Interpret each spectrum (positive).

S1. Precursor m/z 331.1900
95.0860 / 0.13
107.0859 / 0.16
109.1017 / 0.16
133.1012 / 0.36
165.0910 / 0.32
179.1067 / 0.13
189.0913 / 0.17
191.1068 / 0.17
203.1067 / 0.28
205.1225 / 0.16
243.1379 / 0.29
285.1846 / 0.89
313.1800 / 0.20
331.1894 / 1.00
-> Ion C20H27O4+, likely [M+H]+ of C20H26O4; structure open. RT = 5.6 min.
Annotated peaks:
95.0860 = C7H11+
107.0859 = C8H11+
109.1017 = C8H13+
133.1012 = C10H13+
165.0910 = C10H13O2+
179.1067 = C11H15O2+
189.0913 = C12H13O2+
191.1068 = C12H15O2+
203.1067 = C13H15O2+
205.1225 = C13H17O2+
243.1379 = C16H19O2+ (loss of C4H8O2)
313.1800 = C20H25O3+ (loss of H2O)
331.1894 = C20H27O4+ precursor

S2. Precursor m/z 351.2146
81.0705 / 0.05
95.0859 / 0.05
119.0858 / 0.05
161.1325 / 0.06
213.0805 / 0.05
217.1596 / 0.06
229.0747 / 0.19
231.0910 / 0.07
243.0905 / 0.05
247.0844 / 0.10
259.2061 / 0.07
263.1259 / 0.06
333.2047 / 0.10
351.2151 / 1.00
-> Tentative composition C18H32NaO5+. This spectrum alone may not be enough to confirm it. RT = 5.6 min.
Annotated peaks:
81.0705 = C6H9+
95.0859 = C7H11+
119.0858 = C9H11+
161.1325 = C12H17+
217.1596 = C15H21O+
259.2061 = C18H27O+ (loss of H5NaO4)
263.1259 = C13H20NaO4+ (loss of C5H12O)
333.2047 = C18H30NaO4+ (loss of H2O)
351.2151 = C18H32NaO5+ precursor

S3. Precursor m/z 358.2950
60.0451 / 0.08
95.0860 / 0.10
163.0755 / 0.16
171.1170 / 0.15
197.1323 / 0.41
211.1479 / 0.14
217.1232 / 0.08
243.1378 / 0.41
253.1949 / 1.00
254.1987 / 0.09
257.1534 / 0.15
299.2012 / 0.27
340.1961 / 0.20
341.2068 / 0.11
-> Ion formula C20H40NO4+; adduct and structure open. A better scan would help confirm this. Much of the strong signal is not assigned to this ion. RT = 5.6 min

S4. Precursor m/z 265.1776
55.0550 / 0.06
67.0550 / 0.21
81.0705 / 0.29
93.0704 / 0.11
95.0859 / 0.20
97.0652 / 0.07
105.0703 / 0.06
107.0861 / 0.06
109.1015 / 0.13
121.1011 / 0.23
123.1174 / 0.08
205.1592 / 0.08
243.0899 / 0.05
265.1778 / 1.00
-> Low-mass fragments fit 123.1174 C9H15+, 109.1015 C8H13+, 97.0652 C6H9O+, 95.0859 C7H11+, 81.0705 C6H9+. RT = 5.7 min

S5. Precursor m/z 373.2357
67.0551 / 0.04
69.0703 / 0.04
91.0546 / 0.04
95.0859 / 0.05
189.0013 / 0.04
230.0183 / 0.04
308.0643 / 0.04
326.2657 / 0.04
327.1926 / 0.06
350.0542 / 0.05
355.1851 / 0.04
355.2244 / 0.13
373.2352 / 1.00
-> Tentative composition C21H34NaO4+. A better scan would help confirm this. RT = 5.7 min

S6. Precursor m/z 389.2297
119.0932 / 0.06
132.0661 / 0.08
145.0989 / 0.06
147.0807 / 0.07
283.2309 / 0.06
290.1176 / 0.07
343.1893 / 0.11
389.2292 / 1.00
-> Tentative composition C21H34NaO5+. RT = 5.7 min

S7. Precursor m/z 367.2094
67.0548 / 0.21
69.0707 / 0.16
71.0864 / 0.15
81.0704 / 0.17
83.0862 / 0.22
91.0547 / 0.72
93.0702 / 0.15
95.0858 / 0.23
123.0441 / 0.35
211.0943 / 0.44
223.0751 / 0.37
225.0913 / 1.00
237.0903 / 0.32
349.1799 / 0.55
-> Ion C18H32NaO6+, likely [M+Na]+ of C18H32O6; structure open. A better scan would help confirm this. RT = 5.7 min.
Annotated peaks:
67.0548 = C5H7+
69.0707 = C5H9+
71.0864 = C5H11+
81.0704 = C6H9+
83.0862 = C6H11+
91.0547 = C7H7+
93.0702 = C7H9+
95.0858 = C7H11+
123.0441 = C7H7O2+
211.0943 = C9H16NaO4+

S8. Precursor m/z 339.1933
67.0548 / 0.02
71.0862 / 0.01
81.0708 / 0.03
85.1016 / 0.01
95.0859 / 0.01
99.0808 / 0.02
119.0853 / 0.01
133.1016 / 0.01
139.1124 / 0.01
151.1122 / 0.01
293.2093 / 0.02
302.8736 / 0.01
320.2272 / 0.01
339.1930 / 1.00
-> Tentative composition C20H28NaO3+. RT = 5.8 min.
Annotated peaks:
67.0548 = C5H7+
71.0862 = C5H11+
81.0708 = C6H9+
85.1016 = C6H13+
95.0859 = C7H11+
99.0808 = C6H11O+
119.0853 = C9H11+
133.1016 = C10H13+
139.1124 = C9H15O+
151.1122 = C10H15O+
339.1930 = C20H28NaO3+ precursor

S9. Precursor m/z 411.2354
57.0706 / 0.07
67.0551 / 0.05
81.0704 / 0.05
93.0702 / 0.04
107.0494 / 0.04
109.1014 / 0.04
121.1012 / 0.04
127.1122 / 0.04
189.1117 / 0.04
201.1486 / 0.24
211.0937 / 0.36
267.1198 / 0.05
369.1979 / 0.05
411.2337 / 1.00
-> Low-mass fragments fit 127.1122 C8H15O+, 121.1012 C9H13+, 109.1014 C8H13+, 107.0494 C7H7O+, 93.0702 C7H9+, 81.0704 C6H9+, 57.0706 C4H9+. RT = 5.8 min

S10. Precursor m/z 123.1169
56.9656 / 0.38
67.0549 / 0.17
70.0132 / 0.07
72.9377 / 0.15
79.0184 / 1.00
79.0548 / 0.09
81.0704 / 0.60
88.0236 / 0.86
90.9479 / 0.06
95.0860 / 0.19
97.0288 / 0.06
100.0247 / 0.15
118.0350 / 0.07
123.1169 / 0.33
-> Tentative composition C9H15+. Much of the strong signal is not assigned to this ion. RT = 5.8 min

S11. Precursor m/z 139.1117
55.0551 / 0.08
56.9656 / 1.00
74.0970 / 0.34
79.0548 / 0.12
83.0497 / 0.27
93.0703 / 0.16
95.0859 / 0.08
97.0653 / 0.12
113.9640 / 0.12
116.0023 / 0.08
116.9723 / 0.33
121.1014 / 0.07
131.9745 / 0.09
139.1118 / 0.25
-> Ion C9H15O+, likely [M+H]+ of C9H14O; structure open. Much of the strong signal is not assigned to this ion. RT = 5.9 min

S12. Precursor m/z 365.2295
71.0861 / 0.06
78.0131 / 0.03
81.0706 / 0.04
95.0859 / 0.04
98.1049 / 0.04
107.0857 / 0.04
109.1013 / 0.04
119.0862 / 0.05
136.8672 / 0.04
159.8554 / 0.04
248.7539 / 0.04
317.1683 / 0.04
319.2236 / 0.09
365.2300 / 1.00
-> Tentative composition C19H34NaO5+. RT = 5.9 min

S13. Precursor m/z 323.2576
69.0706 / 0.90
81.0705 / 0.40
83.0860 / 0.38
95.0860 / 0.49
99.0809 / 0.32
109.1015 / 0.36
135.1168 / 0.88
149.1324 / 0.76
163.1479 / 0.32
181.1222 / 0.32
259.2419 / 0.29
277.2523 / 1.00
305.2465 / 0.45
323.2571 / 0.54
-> Ion C20H35O3+, likely [M+H]+ of C20H34O3; structure open. Likely class: Prenol lipids. RT = 6.0 min.
Possible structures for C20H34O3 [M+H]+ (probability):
Imbricatolic Acid, C=C1CCC2C(C)(C(=O)O)CCCC2(C)C1CCC(C)CCO, p=0.13
none of these, p=0.87
Annotated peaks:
69.0706 = C5H9+
81.0705 = C6H9+
83.0860 = C6H11+
95.0860 = C7H11+
99.0809 = C6H11O+
109.1015 = C8H13+
135.1168 = C10H15+
149.1324 = C11H17+
163.1479 = C12H19+
181.1222 = C11H17O2+
259.2419 = C19H31+ (loss of CH2O2 + H2O)
277.2523 = C19H33O+ (loss of CH2O2)
323.2571 = C20H35O3+ precursor

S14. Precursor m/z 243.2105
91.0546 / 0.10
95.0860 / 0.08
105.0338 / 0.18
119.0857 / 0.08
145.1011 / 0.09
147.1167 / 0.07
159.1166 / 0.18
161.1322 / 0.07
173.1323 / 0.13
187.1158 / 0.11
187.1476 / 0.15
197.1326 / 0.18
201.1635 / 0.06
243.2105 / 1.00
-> Tentative composition C18H27+. RT = 6.0 min.
Annotated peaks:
91.0546 = C7H7+
95.0860 = C7H11+
119.0857 = C9H11+
145.1011 = C11H13+ (loss of C7H14)
147.1167 = C11H15+ (loss of C7H12)
159.1166 = C12H15+ (loss of C6H12)
161.1322 = C12H17+ (loss of C6H10)
173.1323 = C13H17+ (loss of C5H10)
187.1476 = C14H19+ (loss of C4H8)
201.1635 = C15H21+ (loss of C3H6)
243.2105 = C18H27+ precursor

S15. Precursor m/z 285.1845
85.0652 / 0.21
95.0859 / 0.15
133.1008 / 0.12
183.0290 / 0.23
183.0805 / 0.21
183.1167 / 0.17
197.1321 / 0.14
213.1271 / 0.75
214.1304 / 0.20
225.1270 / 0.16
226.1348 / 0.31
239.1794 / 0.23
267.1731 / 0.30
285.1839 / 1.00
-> Precursor loses CH2O2 to 239.1794. Low-mass fragments fit 95.0859 C7H11+, 85.0652 C5H9O+. RT = 6.0 min

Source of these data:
Mass spectrometer: Q Exactive
Run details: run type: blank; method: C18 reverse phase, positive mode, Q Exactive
Title: ONR Primary - Stool and Plasma
